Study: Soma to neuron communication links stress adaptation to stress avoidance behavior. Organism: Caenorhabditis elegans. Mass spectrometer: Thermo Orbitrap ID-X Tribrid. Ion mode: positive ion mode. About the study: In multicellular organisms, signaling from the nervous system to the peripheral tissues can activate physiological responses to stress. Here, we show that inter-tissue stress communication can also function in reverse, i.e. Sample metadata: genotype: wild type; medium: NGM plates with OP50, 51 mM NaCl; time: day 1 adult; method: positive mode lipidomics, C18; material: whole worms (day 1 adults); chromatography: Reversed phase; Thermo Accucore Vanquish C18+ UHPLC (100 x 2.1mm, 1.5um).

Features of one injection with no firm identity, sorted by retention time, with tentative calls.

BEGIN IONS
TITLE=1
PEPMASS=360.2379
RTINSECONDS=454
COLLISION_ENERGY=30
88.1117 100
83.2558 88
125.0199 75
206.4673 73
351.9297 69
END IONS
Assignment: Ion formula probably C18H34NO6+. This scan alone may not settle the call. Some main peaks are unassigned, so the spectrum may be mixed. The spectrum may be mixed.

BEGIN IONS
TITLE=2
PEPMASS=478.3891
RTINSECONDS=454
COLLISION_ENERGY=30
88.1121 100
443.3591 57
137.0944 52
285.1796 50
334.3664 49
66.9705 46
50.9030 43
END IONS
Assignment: Ion formula probably C29H52NO4+. Some main peaks are unassigned, so the spectrum may be mixed. The spectrum may be mixed.

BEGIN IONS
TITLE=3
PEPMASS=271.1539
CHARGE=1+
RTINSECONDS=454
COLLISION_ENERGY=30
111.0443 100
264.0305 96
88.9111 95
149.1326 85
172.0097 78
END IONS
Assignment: Ion formula probably C14H23O5+. This ion alone may not settle the call. Some main peaks are unassigned, so the spectrum may be mixed.

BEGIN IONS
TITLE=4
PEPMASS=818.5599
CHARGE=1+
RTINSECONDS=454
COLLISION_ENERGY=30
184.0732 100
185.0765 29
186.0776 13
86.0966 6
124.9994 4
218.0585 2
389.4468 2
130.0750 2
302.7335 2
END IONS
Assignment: Ion formula probably C47H79NO8P+.

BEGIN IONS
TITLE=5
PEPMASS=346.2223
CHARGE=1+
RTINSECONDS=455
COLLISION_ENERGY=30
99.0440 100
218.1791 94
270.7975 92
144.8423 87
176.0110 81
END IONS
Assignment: Ion formula probably C17H32NO6+. This scan alone may not settle the call. Some main peaks are unassigned, so the spectrum may be mixed.

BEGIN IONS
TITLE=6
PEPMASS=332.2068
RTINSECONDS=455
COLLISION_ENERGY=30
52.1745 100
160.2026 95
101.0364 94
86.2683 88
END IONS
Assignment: Ion formula probably C16H30NO6+. This scan alone may not settle the call. Some main peaks are unassigned, so the spectrum may be mixed.

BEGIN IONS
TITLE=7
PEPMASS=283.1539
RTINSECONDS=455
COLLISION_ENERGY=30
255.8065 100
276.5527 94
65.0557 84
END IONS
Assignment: Ion formula probably C15H23O5+. This ion alone may not settle the call. Some main peaks are unassigned, so the spectrum may be mixed.

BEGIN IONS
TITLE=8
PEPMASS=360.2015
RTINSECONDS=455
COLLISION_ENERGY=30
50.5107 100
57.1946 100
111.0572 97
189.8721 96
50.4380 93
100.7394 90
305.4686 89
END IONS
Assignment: Ion formula probably C17H30NO7+. This ion alone may not settle the call. Some main peaks are unassigned, so the spectrum may be mixed. The spectrum may be mixed.

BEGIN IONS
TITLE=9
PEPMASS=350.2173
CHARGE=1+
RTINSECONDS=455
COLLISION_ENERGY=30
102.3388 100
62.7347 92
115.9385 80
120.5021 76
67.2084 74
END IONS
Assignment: Ion formula probably C16H32NO7+. This ion alone may not settle the call. Some main peaks are unassigned, so the spectrum may be mixed.

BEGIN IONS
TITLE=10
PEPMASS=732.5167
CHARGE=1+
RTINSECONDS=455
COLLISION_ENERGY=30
313.2737 100 C19H37O3+
184.0729 60 C5H15NO4P+
573.4880 47 C37H65O4+
591.5002 42
312.0413 40
END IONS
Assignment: Ion formula probably C39H75NO9P+. Class: Glycerophospholipids. Confidence 0.84.

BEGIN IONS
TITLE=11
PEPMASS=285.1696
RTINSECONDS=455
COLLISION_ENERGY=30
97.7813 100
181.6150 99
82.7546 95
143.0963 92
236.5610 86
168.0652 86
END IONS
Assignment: Ion formula probably C15H25O5+. This ion alone may not settle the call. Some main peaks are unassigned, so the spectrum may be mixed.

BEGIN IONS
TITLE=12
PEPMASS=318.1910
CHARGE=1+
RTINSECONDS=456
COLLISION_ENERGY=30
99.0444 100 C5H7O2+
97.0650 76 C6H9O+
113.0587 71 C6H9O2+
88.7213 45
140.6424 45
END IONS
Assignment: C15H28NO6+; most likely C15H24O6 as [M+NH4]+. No structure assigned. Confidence 0.77.

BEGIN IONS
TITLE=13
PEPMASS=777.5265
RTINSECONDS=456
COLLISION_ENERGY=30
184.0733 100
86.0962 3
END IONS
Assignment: Ion formula probably C44H75NO8P+. Class: Glycerophospholipids. What was isolated is the M+1 isotope of that ion. Confidence 0.89.

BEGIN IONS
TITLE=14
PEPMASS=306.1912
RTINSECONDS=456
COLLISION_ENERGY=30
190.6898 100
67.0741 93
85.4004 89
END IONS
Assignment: Ion formula probably C14H28NO6+. This scan alone may not settle the call. Some main peaks are unassigned, so the spectrum may be mixed.

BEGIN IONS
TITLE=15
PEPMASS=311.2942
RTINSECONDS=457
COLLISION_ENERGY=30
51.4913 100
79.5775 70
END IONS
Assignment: Ion formula probably C20H39O2+. This scan alone may not settle the call. Some main peaks are unassigned, so the spectrum may be mixed. The spectrum may be mixed.

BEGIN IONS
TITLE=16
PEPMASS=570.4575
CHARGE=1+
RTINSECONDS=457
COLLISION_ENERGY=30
89.0597 100 C4H9O2+
133.0858 62 C6H13O3+
73.7438 30
63.1253 25
60.9010 20
END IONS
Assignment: C29H64NO9+; most likely C29H60O9 as [M+NH4]+. No structure assigned. Confidence 0.71.

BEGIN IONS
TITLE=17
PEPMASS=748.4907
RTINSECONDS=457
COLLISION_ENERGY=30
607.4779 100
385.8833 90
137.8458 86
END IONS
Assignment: Ion formula probably C42H71NO8P+. Some main peaks are unassigned, so the spectrum may be mixed.

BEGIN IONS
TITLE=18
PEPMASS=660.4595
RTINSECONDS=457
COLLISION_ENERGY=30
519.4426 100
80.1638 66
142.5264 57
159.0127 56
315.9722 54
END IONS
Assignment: Ion formula C35H67NO8P+; adduct and structure open. This scan alone may not settle the call. Some main peaks are unassigned, so the spectrum may be mixed.

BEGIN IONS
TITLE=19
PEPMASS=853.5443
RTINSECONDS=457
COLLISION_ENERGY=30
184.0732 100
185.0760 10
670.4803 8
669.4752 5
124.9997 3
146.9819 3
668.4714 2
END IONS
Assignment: Ion formula probably C47H79N2NaO8P+. This ion alone may not settle the call. Confidence 0.62. The spectrum may be mixed.

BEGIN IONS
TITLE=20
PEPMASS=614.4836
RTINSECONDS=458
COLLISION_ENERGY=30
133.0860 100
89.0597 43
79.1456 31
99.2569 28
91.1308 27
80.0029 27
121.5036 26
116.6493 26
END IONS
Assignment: Tentatively CCCCCCCCCCCCCOCCOCCOCCOCCOCCOCCOCCOCCOCCO or a related isomer (C31H64O10, [M+NH4]+). Some main peaks are unassigned, so the spectrum may be mixed.

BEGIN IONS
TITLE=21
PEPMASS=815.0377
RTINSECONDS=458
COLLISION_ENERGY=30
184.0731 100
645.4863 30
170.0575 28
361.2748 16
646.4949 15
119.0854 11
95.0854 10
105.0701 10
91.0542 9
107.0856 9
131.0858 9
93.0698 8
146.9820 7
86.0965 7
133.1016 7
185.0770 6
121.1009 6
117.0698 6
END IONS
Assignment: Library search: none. No formula scored well. Small ions: 121.1009 C9H13+, 119.0854 C9H11+, 117.0698 C9H9+, 107.0856 C8H11+, 105.0701 C8H9+, 95.0854 C7H11+, 93.0698 C7H9+, 91.0542 C7H7+, 86.0965 C5H12N+. The spectrum may be mixed.

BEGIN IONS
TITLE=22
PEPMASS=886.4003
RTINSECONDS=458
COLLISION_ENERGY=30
184.0732 100 C5H15NO4P+
828.5607 5
END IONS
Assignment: Ion formula probably C53H62NO7P2+. This ion alone may not settle the call. Confidence 0.68. The spectrum may be mixed.

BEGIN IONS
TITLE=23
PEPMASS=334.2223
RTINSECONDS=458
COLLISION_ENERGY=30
97.0650 100 C6H9O+
115.0756 65 C6H11O2+
150.0037 62 C3H4NO6+
131.0694 55 C6H11O3+
118.9841 53
256.0634 50
END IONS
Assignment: Ion formula C16H32NO6+; adduct and structure open. This scan alone may not settle the call. Confidence 0.93. The spectrum may be mixed.

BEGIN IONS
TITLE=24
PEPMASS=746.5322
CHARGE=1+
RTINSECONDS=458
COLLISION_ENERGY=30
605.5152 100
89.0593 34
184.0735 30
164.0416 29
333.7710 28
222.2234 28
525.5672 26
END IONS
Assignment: Ion formula probably C40H77NO9P+.

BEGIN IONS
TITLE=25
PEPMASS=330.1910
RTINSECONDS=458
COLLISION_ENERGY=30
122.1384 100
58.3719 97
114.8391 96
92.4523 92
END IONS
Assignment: Ion formula probably C16H28NO6+. This scan alone may not settle the call. Some main peaks are unassigned, so the spectrum may be mixed. The spectrum may be mixed.
